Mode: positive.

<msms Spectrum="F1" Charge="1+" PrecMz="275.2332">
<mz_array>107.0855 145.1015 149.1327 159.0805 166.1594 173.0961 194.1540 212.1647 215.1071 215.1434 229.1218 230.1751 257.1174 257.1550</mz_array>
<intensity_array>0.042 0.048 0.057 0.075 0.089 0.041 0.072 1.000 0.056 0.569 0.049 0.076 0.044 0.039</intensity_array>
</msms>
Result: Unknown. Retention time: 390 s.

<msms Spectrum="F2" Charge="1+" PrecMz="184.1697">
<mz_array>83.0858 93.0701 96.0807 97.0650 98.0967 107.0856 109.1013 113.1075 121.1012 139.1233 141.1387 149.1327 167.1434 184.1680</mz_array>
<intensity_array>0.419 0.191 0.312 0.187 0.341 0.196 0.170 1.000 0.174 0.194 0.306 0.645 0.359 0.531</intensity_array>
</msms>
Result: Neutral losses: NH3 to 167.1434, H2O + NH3 to 149.1327. By mass alone: 167.1434 C11H19O+, 141.1387 C8H17N2+, 139.1233 C8H15N2+, 113.1075 C6H13N2+, 109.1013 C8H13+, 98.0967 C6H12N+, 97.0650 C6H9O+, 96.0807 C6H10N+, 83.0858 C6H11+. Retention time: 390 s.

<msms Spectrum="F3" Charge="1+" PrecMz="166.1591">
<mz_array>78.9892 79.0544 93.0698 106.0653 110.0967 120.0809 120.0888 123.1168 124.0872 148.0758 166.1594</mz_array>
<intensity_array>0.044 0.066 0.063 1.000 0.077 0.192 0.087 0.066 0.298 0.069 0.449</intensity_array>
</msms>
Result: Composition C11H20N+; not identified further. A better scan would help confirm this. Much of the strong signal is not assigned to this ion. Retention time: 390 s.

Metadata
Source given for the study: Ocean Environmental Samples
Instrument: Q Exactive
Method: Q Exactive
Study: 220420 EcoHABMBARI0421 EnvMetabOrbi
